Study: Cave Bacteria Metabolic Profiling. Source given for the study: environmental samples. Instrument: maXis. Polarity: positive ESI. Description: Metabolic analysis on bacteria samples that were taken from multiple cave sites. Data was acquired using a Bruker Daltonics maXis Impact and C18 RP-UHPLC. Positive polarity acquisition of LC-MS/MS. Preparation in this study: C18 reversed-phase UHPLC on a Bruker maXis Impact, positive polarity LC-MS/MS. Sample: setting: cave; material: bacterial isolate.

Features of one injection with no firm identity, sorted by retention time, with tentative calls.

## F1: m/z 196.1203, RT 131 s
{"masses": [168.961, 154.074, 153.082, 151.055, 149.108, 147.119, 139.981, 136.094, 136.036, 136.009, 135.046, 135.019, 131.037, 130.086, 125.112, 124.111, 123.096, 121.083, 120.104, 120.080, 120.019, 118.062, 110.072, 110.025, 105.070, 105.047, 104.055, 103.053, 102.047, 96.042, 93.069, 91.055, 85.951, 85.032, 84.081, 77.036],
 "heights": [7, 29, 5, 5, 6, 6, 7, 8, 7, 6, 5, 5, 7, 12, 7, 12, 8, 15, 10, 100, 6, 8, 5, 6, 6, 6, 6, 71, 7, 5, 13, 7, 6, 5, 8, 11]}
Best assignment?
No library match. No confident formula. Neutral losses: C3H6 to 154.074.

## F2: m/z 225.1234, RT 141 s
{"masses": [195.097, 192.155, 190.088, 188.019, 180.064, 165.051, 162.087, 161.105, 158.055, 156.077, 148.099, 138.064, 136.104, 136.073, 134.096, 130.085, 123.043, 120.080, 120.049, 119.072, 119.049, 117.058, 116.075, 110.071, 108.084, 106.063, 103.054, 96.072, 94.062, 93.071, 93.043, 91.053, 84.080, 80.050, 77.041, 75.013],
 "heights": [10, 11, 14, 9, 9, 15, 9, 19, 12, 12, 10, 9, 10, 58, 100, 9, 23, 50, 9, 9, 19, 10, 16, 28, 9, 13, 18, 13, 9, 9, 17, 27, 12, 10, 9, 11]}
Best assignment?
Tentative composition C11H17N2O3+. Estimated probability 0.51.
Peak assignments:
  80.050: C5H6N+
  84.080: C5H10N+
  91.053: C7H7+
  93.043: C5H5N2+
  93.071: C7H9+
  103.054: C8H7+
  119.049: C8H7O+
  119.072: C5H11O3+
  120.080: C8H10N+
  123.043: C7H7O2+
  130.085: C6H12NO2+
  134.096: C9H12N+
  180.064: C9H10NO3+
  190.088: C11H12NO2+

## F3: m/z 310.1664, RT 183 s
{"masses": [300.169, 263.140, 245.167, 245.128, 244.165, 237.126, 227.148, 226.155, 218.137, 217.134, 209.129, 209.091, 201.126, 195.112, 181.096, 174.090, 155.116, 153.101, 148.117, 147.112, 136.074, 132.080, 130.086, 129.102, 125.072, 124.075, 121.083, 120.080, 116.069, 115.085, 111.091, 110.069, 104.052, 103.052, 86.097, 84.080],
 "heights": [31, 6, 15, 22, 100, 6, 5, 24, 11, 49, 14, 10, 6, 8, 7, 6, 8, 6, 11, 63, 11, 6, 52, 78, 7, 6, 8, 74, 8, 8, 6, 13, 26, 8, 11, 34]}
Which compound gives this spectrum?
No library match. No confident formula. Small ions: 115.085 C5H11N2O+, 86.097 C5H12N+, 84.080 C5H10N+.
